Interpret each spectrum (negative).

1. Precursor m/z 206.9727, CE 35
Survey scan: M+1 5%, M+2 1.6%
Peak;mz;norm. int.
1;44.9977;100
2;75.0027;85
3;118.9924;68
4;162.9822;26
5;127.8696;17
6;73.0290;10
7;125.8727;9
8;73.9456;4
Precursor loses CO2 to 162.9822. RT = 14.9 min

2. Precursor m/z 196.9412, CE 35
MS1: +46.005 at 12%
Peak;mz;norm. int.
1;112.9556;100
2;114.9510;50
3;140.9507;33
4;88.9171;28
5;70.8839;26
Likely inorganic or metal-containing ion. RT = 14.9 min

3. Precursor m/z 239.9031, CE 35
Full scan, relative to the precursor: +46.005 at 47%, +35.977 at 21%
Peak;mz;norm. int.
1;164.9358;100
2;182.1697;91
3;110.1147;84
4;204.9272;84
Reads as iron adduct ion (FeC3H4O7S-). A better scan would help confirm this. RT = 14.9 min

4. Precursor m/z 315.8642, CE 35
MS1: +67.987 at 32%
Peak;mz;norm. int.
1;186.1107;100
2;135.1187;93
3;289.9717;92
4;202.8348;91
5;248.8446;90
Likely inorganic or metal-containing ion. A better scan would help confirm this. RT = 14.9 min

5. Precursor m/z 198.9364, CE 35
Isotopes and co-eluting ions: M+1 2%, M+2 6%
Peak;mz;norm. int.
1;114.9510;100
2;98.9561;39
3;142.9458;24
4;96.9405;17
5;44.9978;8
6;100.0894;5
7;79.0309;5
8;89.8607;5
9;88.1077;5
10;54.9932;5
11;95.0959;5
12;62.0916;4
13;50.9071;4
Likely inorganic or metal-containing ion. RT = 14.9 min

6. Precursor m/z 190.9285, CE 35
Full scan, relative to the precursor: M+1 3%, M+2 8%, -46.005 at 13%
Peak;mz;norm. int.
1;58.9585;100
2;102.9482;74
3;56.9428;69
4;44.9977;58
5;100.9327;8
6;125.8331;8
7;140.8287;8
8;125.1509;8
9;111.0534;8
Likely inorganic or metal-containing ion. RT = 14.9 min

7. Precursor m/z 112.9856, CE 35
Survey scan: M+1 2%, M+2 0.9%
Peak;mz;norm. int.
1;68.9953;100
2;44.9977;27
Likely Trifluoroacetic acid, O=C(O)C(F)(F)F (C2HF3O2, [M-H]-). Class: Carboxylic acids and derivatives. RT = 14.9 min.
Peak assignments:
- 68.9953 = CF3- loss of CO2
Candidates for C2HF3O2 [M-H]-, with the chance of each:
- Trifluoroacetic acid, O=C(O)C(F)(F)F, p=81%
- not listed, p=19%

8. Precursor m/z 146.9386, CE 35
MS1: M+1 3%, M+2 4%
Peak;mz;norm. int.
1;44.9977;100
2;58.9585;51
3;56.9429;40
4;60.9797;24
Likely inorganic or metal-containing ion. RT = 14.9 min

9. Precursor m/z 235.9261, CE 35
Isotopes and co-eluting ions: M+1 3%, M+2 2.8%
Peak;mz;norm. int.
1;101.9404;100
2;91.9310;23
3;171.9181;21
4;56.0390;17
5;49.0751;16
Likely inorganic or metal-containing ion. RT = 14.9 min

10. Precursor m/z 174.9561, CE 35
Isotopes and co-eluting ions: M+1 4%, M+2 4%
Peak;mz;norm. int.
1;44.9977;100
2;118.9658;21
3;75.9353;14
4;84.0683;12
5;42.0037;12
Likely inorganic or metal-containing ion. A better scan would help confirm this. RT = 15.0 min

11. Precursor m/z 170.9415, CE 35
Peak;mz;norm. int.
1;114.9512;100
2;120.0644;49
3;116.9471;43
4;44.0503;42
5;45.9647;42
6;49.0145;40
Likely inorganic or metal-containing ion. A better scan would help confirm this. RT = 15.0 min

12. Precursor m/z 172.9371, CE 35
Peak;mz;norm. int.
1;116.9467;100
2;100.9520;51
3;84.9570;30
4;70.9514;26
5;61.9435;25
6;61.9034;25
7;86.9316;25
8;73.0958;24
Likely inorganic or metal-containing ion. A better scan would help confirm this. RT = 15.0 min

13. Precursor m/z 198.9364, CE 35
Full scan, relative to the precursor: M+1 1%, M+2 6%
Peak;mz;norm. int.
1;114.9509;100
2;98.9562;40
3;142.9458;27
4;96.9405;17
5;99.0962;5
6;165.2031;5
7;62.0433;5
Likely inorganic or metal-containing ion. RT = 15.0 min

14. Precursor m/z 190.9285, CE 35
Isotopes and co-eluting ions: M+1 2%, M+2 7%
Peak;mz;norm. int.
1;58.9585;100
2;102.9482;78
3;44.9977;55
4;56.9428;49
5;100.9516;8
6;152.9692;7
Likely inorganic or metal-containing ion. RT = 15.0 min

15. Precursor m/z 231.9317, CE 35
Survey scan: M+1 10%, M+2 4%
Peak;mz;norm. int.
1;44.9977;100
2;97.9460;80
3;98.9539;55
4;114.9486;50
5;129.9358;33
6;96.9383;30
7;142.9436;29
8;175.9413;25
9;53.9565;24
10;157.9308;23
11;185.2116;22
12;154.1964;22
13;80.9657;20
Likely inorganic or metal-containing ion. RT = 15.0 min

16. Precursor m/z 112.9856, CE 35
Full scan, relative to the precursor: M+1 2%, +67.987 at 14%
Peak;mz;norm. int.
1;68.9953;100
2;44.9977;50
Likely Trifluoroacetic acid, O=C(O)C(F)(F)F (C2HF3O2, [M-H]-). Class: Carboxylic acids and derivatives. RT = 15.0 min.
Peak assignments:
- 68.9953 = CF3- loss of CO2
Candidates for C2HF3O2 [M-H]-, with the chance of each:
- Trifluoroacetic acid, O=C(O)C(F)(F)F, p=77%
- not listed, p=23%

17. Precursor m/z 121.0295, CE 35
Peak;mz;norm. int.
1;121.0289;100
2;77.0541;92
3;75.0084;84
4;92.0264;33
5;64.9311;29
Likely formula C7H6O2 ([M-H]-, ion C7H5O2-). Some main peaks are unassigned, so the spectrum may be mixed. The spectrum may be mixed. RT = 15.0 min

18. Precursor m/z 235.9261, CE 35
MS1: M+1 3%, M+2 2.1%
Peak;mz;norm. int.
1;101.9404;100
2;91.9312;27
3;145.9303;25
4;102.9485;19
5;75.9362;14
Likely inorganic or metal-containing ion. RT = 15.0 min

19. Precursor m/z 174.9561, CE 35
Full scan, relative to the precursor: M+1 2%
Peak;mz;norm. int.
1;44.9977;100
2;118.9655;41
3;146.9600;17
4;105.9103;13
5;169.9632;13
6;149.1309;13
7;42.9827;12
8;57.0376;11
Likely inorganic or metal-containing ion. RT = 15.0 min

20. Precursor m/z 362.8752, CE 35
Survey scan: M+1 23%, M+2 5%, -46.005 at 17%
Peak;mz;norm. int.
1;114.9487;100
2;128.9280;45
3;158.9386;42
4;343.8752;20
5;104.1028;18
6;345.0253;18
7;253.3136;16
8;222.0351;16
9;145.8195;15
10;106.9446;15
Likely inorganic or metal-containing ion. RT = 15.0 min

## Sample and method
Organism: Homo sapiens
Acquired on: Thermo Orbitrap Fusion Lumos Tribrid
Preparation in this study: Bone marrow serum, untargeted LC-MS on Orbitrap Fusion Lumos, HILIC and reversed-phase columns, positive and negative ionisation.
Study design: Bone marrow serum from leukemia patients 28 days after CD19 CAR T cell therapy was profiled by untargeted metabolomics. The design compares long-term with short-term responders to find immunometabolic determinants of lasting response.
Run details: time: day 28 after CAR T infusion; treatment: CD19 CAR T cell therapy; material: bone marrow serum; method: reversed-phase negative; clinical group: leukemia, long-term responder to CD19 CAR T therapy
Title: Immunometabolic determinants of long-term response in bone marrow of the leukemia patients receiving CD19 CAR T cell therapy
